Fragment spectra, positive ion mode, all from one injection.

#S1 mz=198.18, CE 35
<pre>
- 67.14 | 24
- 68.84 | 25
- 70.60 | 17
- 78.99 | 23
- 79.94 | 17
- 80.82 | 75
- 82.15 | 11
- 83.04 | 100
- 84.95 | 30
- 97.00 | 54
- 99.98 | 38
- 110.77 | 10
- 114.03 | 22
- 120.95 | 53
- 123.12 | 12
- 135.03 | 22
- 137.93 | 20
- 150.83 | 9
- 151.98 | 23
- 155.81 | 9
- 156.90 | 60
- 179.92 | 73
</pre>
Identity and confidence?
Tentative composition C12H24NO+. This spectrum alone may not be enough to confirm it. RT 864 s.

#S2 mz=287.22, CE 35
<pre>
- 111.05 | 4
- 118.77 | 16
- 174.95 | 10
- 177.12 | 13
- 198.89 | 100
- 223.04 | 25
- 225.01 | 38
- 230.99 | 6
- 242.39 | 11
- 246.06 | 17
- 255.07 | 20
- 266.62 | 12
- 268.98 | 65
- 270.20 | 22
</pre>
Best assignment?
Tentative composition C16H31O4+. This spectrum alone may not be enough to confirm it. RT 864 s.

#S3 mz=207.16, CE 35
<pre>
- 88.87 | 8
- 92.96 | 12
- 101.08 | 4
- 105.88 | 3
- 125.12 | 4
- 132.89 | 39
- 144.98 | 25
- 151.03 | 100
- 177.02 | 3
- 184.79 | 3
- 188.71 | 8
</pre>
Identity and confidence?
Tentative composition C10H23O4+. This spectrum alone may not be enough to confirm it. RT 872 s.

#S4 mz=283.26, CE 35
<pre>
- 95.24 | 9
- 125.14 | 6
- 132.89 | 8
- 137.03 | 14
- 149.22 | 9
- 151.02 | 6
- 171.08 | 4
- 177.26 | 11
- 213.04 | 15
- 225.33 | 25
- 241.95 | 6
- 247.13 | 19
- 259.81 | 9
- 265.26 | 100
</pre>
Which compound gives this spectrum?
Tentative composition C18H35O2+. This spectrum alone may not be enough to confirm it. RT 880 s.

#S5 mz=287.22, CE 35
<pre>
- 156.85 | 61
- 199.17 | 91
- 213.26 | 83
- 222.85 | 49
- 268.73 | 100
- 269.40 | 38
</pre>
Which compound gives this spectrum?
Tentative composition C16H31O4+. This spectrum alone may not be enough to confirm it. RT 888 s.

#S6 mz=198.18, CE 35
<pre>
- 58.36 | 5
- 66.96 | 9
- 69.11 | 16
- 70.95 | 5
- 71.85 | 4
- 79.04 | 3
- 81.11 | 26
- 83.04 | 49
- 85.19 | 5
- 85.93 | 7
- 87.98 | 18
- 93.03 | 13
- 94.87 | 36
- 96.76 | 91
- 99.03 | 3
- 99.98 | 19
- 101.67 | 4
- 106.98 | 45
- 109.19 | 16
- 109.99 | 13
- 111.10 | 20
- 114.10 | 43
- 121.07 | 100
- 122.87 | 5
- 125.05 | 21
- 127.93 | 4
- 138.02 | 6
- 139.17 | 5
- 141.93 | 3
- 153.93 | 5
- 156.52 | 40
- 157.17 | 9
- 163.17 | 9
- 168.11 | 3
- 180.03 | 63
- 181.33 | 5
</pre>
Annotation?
Tentative composition C12H24NO+. This spectrum alone may not be enough to confirm it. RT 892 s.

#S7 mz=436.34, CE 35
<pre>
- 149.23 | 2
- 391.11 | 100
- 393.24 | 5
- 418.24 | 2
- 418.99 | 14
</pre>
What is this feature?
Tentative composition C26H46NO4+. This spectrum alone may not be enough to confirm it. RT 893 s.

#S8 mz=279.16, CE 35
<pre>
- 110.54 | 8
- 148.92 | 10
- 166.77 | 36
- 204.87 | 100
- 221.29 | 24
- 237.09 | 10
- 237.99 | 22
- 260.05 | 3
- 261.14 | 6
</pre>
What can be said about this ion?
Tentative composition C16H23O4+. This spectrum alone may not be enough to confirm it. RT 898 s.

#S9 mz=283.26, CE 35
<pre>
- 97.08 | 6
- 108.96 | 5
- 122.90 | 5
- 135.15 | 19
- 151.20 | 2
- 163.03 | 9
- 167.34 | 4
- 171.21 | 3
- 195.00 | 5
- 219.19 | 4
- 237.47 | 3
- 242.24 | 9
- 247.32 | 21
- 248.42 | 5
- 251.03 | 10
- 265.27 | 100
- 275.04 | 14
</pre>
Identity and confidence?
Tentative composition C18H35O2+. This spectrum alone may not be enough to confirm it. RT 907 s.

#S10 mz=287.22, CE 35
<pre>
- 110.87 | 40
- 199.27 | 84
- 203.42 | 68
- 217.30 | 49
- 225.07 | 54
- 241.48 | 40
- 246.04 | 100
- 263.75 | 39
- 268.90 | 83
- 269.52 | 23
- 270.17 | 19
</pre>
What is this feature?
Tentative composition C16H31O4+. This spectrum alone may not be enough to confirm it. RT 912 s.

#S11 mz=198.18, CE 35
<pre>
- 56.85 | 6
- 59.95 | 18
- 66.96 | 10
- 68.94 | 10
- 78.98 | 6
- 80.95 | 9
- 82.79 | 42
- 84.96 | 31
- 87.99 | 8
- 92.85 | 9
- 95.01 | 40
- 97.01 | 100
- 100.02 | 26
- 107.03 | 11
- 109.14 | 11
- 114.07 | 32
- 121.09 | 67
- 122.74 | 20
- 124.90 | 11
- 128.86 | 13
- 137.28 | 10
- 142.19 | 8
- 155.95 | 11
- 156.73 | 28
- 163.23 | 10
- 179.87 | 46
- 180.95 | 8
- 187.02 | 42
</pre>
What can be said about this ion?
Tentative composition C12H24NO+. This spectrum alone may not be enough to confirm it. RT 914 s.

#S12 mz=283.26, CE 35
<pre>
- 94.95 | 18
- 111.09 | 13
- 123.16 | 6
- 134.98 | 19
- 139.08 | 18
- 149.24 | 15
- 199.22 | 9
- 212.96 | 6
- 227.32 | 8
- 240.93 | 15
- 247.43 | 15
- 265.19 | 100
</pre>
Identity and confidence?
Tentative composition C18H35O2+. This spectrum alone may not be enough to confirm it. RT 915 s.

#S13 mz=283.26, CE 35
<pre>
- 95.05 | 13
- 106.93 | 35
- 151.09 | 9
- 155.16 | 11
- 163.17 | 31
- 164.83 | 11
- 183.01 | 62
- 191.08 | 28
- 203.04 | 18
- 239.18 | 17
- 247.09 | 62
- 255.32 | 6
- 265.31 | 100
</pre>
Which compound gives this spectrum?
Tentative composition C18H35O2+. This spectrum alone may not be enough to confirm it. RT 939 s.

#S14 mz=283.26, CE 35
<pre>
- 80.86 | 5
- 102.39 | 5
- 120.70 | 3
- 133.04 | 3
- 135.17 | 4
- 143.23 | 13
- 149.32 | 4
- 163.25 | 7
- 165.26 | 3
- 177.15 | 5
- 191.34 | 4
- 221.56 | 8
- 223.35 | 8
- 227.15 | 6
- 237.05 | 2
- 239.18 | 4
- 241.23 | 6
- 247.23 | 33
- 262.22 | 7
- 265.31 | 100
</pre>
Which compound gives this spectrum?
Tentative composition C18H35O2+. This spectrum alone may not be enough to confirm it. RT 946 s.

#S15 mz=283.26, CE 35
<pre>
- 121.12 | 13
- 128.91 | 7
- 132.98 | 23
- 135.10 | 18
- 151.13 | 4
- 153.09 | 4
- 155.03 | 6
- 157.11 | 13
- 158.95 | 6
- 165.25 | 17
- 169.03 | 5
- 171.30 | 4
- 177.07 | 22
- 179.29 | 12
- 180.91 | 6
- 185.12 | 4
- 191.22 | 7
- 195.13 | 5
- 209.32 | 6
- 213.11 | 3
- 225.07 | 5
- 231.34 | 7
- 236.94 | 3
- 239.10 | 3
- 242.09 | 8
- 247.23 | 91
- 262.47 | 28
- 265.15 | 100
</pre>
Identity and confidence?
Tentative composition C18H35O2+. This scan alone may not settle the call. RT 996 s.

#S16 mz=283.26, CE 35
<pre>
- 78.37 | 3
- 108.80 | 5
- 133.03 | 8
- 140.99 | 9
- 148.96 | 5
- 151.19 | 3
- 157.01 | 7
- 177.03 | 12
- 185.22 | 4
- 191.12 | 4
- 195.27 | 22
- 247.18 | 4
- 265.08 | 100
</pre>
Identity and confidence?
Tentative composition C18H35O2+. This scan alone may not settle the call. RT 1000 s.

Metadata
MS platform: LTQ-FT (Thermo Fisher Scientific)
Sample: blank injection
Study: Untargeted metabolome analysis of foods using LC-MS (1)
